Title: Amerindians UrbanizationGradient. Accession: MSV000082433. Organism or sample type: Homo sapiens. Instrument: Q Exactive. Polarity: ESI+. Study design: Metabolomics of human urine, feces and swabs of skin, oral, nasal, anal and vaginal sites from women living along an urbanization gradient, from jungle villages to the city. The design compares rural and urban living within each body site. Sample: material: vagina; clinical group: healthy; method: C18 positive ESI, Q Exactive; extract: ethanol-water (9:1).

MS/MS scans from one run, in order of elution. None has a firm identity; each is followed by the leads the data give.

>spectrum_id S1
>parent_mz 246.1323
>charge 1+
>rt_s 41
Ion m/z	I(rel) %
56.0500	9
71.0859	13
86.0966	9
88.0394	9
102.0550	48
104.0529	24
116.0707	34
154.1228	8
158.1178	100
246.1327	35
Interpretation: Best ion formula, uncertain: C11H20NO5+. Class: Carboxylic acids and derivatives.
Peak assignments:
56.0500 = C3H6N+ loss of C8H14O5
71.0859 = C5H11+ loss of C6H9NO5
86.0966 = C5H12N+ loss of C6H8O5
88.0394 = C3H6NO2+ loss of C8H14O3
102.0550 = C4H8NO2+ loss of C7H12O3
116.0707 = C5H10NO2+ loss of C6H10O3
154.1228 = C9H16NO+ loss of C2H4O4
158.1178 = C8H16NO2+ loss of C3H4O3
246.1327 = precursor

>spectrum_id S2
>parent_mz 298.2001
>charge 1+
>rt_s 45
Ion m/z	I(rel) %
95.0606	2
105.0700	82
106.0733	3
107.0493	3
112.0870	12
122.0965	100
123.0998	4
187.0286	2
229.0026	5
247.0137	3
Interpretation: Best ion formula, uncertain: C16H28NO4+.
Peak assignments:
105.0700 = C8H9+ loss of C8H19NO4
122.0965 = C8H12N+ loss of C8H16O4

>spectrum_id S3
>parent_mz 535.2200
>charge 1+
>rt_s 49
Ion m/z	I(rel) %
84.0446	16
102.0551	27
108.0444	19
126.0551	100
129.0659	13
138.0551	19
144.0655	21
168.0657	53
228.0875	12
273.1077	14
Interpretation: By mass alone: 144.0655 C6H10NO3+, 129.0659 C5H9N2O2+, 102.0551 C4H8NO2+, 84.0446 C4H6NO+. Often a marker: 84.0446 (glutamate or glutamine fragment); isomers are possible.

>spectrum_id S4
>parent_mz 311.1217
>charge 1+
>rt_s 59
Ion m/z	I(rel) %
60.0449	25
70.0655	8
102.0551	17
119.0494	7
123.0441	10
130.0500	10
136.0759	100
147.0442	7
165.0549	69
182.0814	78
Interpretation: Best ion formula, uncertain: C12H20N2NaO6+. Another ion of the same compound would help confirm this.
Peak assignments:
60.0449 = C2H6NO+
70.0655 = C4H8N+
102.0551 = C4H8NO2+
119.0494 = C8H7O+ loss of C4H13N2NaO5
123.0441 = C7H7O2+ loss of C5H13N2NaO4
130.0500 = C5H8NO3+ loss of C7H12NNaO3
136.0759 = C8H10NO+ loss of C4H10NNaO5
147.0442 = C9H7O2+ loss of C3H13N2NaO4
165.0549 = C9H9O3+ loss of C3H11N2NaO3
182.0814 = C9H12NO3+ loss of C3H8NNaO3

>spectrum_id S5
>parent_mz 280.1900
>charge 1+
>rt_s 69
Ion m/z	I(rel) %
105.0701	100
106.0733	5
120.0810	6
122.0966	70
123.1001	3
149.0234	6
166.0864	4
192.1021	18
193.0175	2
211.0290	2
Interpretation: Best ion formula, uncertain: C16H26NO3+.
Peak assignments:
105.0701 = C8H9+ loss of C8H17NO3
120.0810 = C8H10N+ loss of C8H16O3
122.0966 = C8H12N+ loss of C8H14O3
149.0234 = C8H5O3+ loss of C8H21N
192.1021 = C11H14NO2+ loss of C5H12O

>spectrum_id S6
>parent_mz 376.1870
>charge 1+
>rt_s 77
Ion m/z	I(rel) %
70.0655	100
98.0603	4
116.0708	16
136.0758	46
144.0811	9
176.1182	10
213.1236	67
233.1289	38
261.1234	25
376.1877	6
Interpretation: Likely Tyr-Pro-Pro, NC(Cc1ccc(O)cc1)C(=O)N1CCCC1C(=O)N1CCCC1C(=O)O or a close isomer (C19H25N3O5, [M+H]+). Class: Polypeptides.
Candidates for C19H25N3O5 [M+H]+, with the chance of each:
Tyr-Pro-Pro, NC(Cc1ccc(O)cc1)C(=O)N1CCCC1C(=O)N1CCCC1C(=O)O: 0.75
not listed: 0.25
Peak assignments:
70.0655 = C4H8N+
116.0708 = C5H10NO2+
136.0758 = C8H10NO+
144.0811 = C10H10N+
176.1182 = C10H14N3+
213.1236 = C10H17N2O3+ loss of C9H9NO2
233.1289 = C13H17N2O2+ loss of C6H9NO3
261.1234 = C14H17N2O3+ loss of C5H9NO2
376.1877 = precursor

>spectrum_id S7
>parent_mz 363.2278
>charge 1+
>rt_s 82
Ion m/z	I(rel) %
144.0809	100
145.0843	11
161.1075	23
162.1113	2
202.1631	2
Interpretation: By mass alone: 161.1075 C10H13N2+, 144.0809 C10H10N+.

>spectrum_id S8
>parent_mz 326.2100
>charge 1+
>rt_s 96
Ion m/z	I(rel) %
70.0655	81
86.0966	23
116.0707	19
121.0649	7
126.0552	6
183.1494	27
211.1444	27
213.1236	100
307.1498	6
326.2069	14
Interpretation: [M+H]+ of C16H27N3O4; a weak lead is Ile-Pro-Pro, CCC(C)C(N)C(=O)N1CCCC1C(=O)N1CCCC1C(=O)O or something close to it.
Candidates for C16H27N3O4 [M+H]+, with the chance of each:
Ile-Pro-Pro, CCC(C)C(N)C(=O)N1CCCC1C(=O)N1CCCC1C(=O)O: 0.56
Leu-Pro-Pro, CC(C)CC(N)C(=O)N1CCCC1C(=O)N1CCCC1C(=O)O: 0.13
not listed: 0.31
Peak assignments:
70.0655 = C4H8N+
86.0966 = C5H12N+
116.0707 = C5H10NO2+
121.0649 = C8H9O+
126.0552 = C6H8NO2+
183.1494 = C10H19N2O+ loss of C6H9NO3
211.1444 = C11H19N2O2+ loss of C5H9NO2
213.1236 = C10H17N2O3+ loss of C6H11NO
326.2069 = precursor

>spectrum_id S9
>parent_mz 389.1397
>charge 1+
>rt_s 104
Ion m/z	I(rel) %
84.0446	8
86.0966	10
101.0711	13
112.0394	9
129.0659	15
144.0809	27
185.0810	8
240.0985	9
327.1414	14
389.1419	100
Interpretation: By mass alone: 144.0809 C10H10N+, 129.0659 C5H9N2O2+, 112.0394 C5H6NO2+, 101.0711 C4H9N2O+, 86.0966 C5H12N+, 84.0446 C4H6NO+. Often a marker: 86.0966 (leucine or isoleucine immonium), 84.0446 (glutamate or glutamine fragment); isomers are possible.

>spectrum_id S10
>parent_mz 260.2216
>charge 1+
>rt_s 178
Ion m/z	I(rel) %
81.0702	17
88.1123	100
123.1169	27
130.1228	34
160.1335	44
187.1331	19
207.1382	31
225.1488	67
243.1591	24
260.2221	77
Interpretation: Best ion formula, uncertain: C14H30NO3+.
Peak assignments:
81.0702 = C6H9+ loss of C8H21NO3
88.1123 = C5H14N+ loss of C9H16O3
123.1169 = C9H15+ loss of C5H15NO3
130.1228 = C7H16NO+ loss of C7H14O2
160.1335 = C8H18NO2+ loss of C6H12O
187.1331 = C10H19O3+ loss of C4H11N
260.2221 = precursor

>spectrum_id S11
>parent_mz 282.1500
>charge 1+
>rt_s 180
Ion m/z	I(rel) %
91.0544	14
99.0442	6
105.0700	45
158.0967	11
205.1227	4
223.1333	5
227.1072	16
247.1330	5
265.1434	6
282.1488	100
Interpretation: Best ion formula, uncertain: C18H20NO2+.
Peak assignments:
91.0544 = C7H7+ loss of C11H13NO2
99.0442 = C5H7O2+ loss of C13H13N
105.0700 = C8H9+ loss of C10H11NO2
158.0967 = C11H12N+ loss of C7H8O2
205.1227 = C13H17O2+ loss of C5H3N
227.1072 = C15H15O2+ loss of C3H5N
282.1488 = precursor

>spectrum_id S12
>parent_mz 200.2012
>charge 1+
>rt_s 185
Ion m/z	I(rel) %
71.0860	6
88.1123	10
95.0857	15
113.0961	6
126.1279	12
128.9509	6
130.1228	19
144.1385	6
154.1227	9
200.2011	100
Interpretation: C12H26NO+; most likely C12H25NO as [M+H]+. No structure assigned.
Peak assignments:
71.0860 = C5H11+ loss of C7H15NO
88.1123 = C5H14N+ loss of C7H12O
95.0857 = C7H11+ loss of C5H15NO
113.0961 = C7H13O+ loss of C5H13N
126.1279 = C8H16N+ loss of C4H10O
130.1228 = C7H16NO+ loss of C5H10
144.1385 = C8H18NO+ loss of C4H8
200.2011 = precursor

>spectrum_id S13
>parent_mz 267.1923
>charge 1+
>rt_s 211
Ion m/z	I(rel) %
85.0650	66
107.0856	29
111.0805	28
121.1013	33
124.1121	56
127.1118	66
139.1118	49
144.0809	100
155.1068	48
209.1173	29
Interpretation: By mass alone: 85.0650 C5H9O+. Ranked ion formulas (unconfirmed): C11H27N2O5+ (83% of fragment height).

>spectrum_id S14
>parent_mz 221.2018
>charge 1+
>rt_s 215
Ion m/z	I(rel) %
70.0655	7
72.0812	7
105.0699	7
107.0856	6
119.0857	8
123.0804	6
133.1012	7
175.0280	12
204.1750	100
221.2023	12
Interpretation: C14H25N2+; most likely C14H24N2 as [M+H]+. No structure assigned.
Peak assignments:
70.0655 = C4H8N+ loss of C10H17N
72.0812 = C4H10N+ loss of C10H15N
105.0699 = C8H9+ loss of C6H16N2
107.0856 = C8H11+ loss of C6H14N2
119.0857 = C9H11+ loss of C5H14N2
204.1750 = C14H22N+ loss of NH3
221.2023 = precursor

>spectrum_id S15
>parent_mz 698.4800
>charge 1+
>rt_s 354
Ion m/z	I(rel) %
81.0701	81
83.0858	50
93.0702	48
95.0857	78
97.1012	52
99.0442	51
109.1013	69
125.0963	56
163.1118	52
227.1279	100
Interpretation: By mass alone: 109.1013 C8H13+, 99.0442 C5H7O2+, 97.1012 C7H13+, 95.0857 C7H11+, 93.0702 C7H9+, 83.0858 C6H11+, 81.0701 C6H9+. Ranked ion formulas (unconfirmed): C38H68NO10+ (100% of fragment height); C45H64NO5+ (96% of fragment height).
